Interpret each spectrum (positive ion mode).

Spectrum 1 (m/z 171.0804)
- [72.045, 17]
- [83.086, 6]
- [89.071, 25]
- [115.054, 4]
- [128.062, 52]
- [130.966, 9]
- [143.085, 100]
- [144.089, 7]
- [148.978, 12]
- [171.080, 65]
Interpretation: Fragments with one fitting formula: 143.085 C11H11+, 83.086 C6H11+. Retention 5.5 min.

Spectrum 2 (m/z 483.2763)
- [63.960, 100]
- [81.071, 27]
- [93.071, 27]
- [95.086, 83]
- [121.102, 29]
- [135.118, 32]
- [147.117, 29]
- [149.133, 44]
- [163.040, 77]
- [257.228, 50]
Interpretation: Fragments with one fitting formula: 149.133 C11H17+. Retention 5.9 min.

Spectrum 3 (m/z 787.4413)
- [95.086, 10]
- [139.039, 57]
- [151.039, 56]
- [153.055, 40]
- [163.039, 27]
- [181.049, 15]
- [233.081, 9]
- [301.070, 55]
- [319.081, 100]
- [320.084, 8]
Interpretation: Fragments with one fitting formula: 153.055 C8H9O3+, 139.039 C7H7O3+, 95.086 C7H11+. Retention 5.7 min.

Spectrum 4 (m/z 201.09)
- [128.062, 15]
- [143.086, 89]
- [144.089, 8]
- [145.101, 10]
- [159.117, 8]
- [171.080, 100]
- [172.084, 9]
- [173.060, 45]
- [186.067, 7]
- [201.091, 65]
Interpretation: Fragments with one fitting formula: 145.101 C11H13+, 143.086 C11H11+. Retention 5.5 min.

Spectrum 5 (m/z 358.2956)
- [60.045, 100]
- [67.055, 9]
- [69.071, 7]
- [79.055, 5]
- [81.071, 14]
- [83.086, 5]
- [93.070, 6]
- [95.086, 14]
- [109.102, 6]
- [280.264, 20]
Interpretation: Fragments with one fitting formula: 109.102 C8H13+, 95.086 C7H11+, 93.070 C7H9+, 83.086 C6H11+, 81.071 C6H9+, 79.055 C6H7+. Retention 5.3 min.

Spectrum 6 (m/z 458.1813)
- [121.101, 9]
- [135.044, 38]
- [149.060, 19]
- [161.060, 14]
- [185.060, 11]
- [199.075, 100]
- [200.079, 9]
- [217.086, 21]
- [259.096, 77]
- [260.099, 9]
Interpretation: No annotation. Retention 5.3 min.

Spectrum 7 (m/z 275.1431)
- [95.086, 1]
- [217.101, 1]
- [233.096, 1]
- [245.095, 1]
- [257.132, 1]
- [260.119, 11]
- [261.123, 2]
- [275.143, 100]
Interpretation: No annotation. Retention 5.9 min.

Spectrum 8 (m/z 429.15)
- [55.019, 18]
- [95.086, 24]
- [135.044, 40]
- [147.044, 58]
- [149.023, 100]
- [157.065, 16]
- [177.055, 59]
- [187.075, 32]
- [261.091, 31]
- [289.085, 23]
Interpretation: Fragments with one fitting formula: 95.086 C7H11+. Retention 5.2 min.

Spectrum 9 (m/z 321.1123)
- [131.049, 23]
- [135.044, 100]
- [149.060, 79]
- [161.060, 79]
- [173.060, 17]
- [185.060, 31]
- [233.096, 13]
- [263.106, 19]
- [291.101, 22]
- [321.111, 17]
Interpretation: The ion at 161.060 would be the monomer if this is a proton-bound dimer. Retention 5.3 min.

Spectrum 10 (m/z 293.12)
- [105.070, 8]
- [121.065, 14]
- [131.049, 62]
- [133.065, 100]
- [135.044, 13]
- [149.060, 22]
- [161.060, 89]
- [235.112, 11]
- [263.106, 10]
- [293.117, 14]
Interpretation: Fragments with one fitting formula: 121.065 C8H9O+, 105.070 C8H9+. Retention 5.6 min.

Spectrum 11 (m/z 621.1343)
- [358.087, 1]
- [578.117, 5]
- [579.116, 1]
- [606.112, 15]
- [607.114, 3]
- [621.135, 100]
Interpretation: Not annotated. Retention 5.2 min.

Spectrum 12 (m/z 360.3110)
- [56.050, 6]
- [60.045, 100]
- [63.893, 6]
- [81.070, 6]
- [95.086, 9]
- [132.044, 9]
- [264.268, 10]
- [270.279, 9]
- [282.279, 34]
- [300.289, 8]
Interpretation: Fragments with one fitting formula: 95.086 C7H11+, 81.070 C6H9+. Retention 5.5 min.

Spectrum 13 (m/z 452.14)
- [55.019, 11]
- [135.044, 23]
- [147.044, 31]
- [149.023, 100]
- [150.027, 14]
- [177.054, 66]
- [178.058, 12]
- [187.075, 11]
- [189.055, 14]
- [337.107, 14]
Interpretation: Ion C23H24NaO8+, likely [M+Na]+ of C23H24O8; structure open. The selected precursor is its M+1 isotope peak. Estimated probability 0.79. Retention 5.2 min.

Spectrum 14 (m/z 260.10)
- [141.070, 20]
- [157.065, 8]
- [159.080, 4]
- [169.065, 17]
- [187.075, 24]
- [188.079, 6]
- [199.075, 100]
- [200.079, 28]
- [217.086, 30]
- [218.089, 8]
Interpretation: The ion is C15H15O4+. The selected precursor is its M+1 isotope peak. Estimated probability 0.94. Retention 5.3 min.

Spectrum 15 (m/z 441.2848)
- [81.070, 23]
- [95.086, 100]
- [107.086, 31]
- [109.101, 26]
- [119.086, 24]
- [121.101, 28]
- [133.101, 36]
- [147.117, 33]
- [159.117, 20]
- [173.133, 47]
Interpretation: Fragments with one fitting formula: 173.133 C13H17+, 159.117 C12H15+, 119.086 C9H11+, 109.101 C8H13+, 107.086 C8H11+, 95.086 C7H11+, 81.070 C6H9+. Retention 5.4 min.

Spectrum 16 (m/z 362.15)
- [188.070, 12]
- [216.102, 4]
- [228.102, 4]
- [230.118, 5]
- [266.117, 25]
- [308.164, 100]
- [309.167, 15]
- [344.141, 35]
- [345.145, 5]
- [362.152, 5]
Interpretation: Unassigned. Retention 5.4 min.

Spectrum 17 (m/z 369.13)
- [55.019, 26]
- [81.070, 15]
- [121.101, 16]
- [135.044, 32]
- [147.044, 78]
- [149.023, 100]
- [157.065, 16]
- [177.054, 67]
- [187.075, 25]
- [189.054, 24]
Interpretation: Fragments with one fitting formula: 81.070 C6H9+. Retention 5.2 min.

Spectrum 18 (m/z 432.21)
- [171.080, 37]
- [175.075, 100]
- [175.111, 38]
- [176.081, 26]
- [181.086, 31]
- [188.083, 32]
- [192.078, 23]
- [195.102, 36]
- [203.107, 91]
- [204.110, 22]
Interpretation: The ion is C24H31O7+. The selected precursor is its M+1 isotope peak. Estimated probability 0.91. Retention 5.4 min.

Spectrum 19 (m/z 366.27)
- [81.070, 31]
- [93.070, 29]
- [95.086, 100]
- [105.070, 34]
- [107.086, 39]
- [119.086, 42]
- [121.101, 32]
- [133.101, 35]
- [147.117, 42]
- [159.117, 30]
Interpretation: Fragments with one fitting formula: 159.117 C12H15+, 119.086 C9H11+, 107.086 C8H11+, 105.070 C8H9+, 95.086 C7H11+, 93.070 C7H9+, 81.070 C6H9+. Retention 5.2 min.

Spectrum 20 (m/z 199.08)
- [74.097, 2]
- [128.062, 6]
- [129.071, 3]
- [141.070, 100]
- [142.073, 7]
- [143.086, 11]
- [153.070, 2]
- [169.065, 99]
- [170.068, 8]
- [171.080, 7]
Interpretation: No confident match or formula. Retention 5.5 min.

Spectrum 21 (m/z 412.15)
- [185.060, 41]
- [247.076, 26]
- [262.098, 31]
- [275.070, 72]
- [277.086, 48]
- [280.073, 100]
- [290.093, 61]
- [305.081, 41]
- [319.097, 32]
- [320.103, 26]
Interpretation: Not annotated. Retention 5.5 min.

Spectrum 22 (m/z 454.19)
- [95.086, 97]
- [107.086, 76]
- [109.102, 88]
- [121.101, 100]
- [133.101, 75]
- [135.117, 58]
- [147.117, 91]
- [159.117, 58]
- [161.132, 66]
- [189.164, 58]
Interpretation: Fragments with one fitting formula: 161.132 C12H17+, 159.117 C12H15+, 109.102 C8H13+, 107.086 C8H11+, 95.086 C7H11+. Retention 5.4 min.

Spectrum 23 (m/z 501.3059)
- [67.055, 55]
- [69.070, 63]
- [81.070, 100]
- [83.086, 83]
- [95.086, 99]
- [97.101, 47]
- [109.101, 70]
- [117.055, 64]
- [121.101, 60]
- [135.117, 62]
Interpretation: Fragments with one fitting formula: 117.055 C5H9O3+, 109.101 C8H13+, 97.101 C7H13+, 95.086 C7H11+, 83.086 C6H11+, 81.070 C6H9+, 69.070 C5H9+, 67.055 C5H7+. Retention 5.7 min.

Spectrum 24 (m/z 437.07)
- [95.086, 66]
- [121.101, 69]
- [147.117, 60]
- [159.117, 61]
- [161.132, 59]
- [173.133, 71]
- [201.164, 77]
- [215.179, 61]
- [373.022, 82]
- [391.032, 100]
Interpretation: Fragments with one fitting formula: 173.133 C13H17+, 161.132 C12H17+, 159.117 C12H15+, 95.086 C7H11+. Retention 5.3 min.

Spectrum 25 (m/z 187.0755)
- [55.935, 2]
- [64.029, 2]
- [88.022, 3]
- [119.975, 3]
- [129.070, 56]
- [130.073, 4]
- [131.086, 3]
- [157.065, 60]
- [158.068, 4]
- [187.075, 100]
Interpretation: Fragments with one fitting formula: 129.070 C10H9+. Retention 5.5 min.

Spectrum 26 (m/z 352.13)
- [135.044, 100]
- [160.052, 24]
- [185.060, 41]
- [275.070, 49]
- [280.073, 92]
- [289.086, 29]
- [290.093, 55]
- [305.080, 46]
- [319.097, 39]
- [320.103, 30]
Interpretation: Unknown. Retention 5.5 min.

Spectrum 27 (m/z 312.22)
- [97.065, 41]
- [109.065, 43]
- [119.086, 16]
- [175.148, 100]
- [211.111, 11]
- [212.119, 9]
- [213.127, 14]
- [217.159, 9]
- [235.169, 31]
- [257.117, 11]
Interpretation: Fragments with one fitting formula: 119.086 C9H11+, 109.065 C7H9O+, 97.065 C6H9O+. Retention 5.2 min.

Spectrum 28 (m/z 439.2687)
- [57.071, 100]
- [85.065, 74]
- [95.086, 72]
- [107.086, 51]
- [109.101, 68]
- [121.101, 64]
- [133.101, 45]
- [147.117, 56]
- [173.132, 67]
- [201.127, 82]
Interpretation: Fragments with one fitting formula: 173.132 C13H17+, 109.101 C8H13+, 107.086 C8H11+, 95.086 C7H11+, 85.065 C5H9O+, 57.071 C4H9+. Retention 5.9 min.

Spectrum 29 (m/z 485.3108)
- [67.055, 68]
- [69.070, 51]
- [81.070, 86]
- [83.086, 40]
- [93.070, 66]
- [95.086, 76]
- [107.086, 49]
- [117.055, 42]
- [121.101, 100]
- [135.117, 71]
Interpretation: Fragments with one fitting formula: 117.055 C5H9O3+, 107.086 C8H11+, 95.086 C7H11+, 93.070 C7H9+, 83.086 C6H11+, 81.070 C6H9+, 69.070 C5H9+, 67.055 C5H7+. Retention 5.5 min.

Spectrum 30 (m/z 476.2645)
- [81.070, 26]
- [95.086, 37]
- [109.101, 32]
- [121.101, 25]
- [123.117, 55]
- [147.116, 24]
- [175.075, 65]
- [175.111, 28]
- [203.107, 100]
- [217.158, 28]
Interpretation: Fragments with one fitting formula: 109.101 C8H13+, 95.086 C7H11+, 81.070 C6H9+. Retention 5.4 min.

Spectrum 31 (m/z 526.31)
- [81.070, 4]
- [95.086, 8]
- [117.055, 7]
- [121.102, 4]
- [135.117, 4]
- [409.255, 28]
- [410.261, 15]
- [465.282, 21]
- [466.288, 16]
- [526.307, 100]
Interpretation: Fragments with one fitting formula: 117.055 C5H9O3+, 95.086 C7H11+, 81.070 C6H9+. Retention 5.5 min.

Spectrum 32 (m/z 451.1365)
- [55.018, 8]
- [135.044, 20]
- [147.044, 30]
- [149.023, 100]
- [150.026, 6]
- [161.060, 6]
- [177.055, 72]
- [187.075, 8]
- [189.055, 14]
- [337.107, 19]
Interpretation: Fragments with one fitting formula: 55.018 C3H3O+. Retention 5.1 min.

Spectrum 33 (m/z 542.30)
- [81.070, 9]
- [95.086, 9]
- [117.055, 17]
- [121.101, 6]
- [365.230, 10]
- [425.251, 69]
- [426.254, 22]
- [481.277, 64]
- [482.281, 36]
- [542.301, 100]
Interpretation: Fragments with one fitting formula: 117.055 C5H9O3+, 95.086 C7H11+, 81.070 C6H9+. Retention 5.7 min.

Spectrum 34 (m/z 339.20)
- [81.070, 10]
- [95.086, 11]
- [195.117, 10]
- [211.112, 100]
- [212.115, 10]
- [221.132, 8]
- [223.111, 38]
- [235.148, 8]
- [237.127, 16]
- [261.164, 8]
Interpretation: Fragments with one fitting formula: 95.086 C7H11+, 81.070 C6H9+. Retention 5.4 min.

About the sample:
Sample origin: Euphorbiaceae
Mass spectrometer: Q-Exactive Plus
Preparation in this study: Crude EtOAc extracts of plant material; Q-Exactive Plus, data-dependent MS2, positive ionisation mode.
Run details: extract: ethyl acetate; method: Q-Exactive Plus, ddMS2, positive mode; setting: New Caledonia; material: plant crude extract
Dataset: New Caledonian Euphorbiaceae part1
